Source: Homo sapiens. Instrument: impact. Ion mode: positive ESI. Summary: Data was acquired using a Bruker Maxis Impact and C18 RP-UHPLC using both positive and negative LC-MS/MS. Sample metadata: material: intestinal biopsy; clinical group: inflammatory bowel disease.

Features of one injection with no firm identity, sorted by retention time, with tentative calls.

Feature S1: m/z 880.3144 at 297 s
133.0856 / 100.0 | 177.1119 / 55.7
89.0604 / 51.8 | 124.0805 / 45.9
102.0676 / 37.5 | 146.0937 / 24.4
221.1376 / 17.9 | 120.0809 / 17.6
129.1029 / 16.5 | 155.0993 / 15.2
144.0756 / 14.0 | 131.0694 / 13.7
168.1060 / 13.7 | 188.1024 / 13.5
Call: Low-mass fragments fit 129.1029 C6H13N2O+, 120.0809 C8H10N+, 89.0604 C4H9O2+.

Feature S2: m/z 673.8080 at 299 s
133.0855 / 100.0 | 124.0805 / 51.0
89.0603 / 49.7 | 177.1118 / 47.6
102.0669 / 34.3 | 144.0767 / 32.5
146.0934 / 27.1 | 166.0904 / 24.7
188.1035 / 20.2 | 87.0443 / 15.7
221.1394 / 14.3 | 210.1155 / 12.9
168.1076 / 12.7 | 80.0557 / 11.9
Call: Low-mass fragments fit 89.0603 C4H9O2+, 87.0443 C4H7O2+.

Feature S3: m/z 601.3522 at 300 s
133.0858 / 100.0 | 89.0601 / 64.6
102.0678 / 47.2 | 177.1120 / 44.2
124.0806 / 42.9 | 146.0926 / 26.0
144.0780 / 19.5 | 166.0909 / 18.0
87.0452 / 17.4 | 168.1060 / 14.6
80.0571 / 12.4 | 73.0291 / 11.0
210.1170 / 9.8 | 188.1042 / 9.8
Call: Low-mass fragments fit 89.0601 C4H9O2+, 73.0291 C3H5O2+.

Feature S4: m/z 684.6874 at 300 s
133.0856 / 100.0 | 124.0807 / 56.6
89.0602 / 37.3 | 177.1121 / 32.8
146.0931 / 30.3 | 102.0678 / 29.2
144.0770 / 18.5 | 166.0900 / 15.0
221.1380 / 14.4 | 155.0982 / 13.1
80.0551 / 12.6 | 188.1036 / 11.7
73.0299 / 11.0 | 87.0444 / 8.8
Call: Low-mass fragments fit 89.0602 C4H9O2+, 87.0444 C4H7O2+.

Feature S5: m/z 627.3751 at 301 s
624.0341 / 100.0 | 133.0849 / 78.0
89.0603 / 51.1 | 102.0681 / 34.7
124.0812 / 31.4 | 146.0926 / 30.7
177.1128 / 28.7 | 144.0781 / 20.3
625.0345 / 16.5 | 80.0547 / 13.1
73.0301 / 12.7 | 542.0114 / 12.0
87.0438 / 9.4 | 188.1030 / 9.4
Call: Low-mass fragments fit 89.0603 C4H9O2+, 87.0438 C4H7O2+.

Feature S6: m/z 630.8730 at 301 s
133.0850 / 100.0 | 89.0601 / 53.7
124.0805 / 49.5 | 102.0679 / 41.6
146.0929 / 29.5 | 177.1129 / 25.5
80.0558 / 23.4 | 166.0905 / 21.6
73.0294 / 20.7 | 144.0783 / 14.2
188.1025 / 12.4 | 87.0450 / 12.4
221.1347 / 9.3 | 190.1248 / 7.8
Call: Low-mass fragments fit 89.0601 C4H9O2+, 87.0450 C4H7O2+, 73.0294 C3H5O2+.

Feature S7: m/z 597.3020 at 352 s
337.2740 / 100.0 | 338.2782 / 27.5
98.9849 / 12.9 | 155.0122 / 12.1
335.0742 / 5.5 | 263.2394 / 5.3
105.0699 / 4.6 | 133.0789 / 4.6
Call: Tentatively the lipid LPI 18:2 (C27H49O12P, [M+H]+). Estimated probability 0.65.
Assigned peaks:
- 98.9849 H4O4P+
- 105.0699 C8H9+
- 335.0742 C9H20O11P+
- 337.2740 C21H37O3+
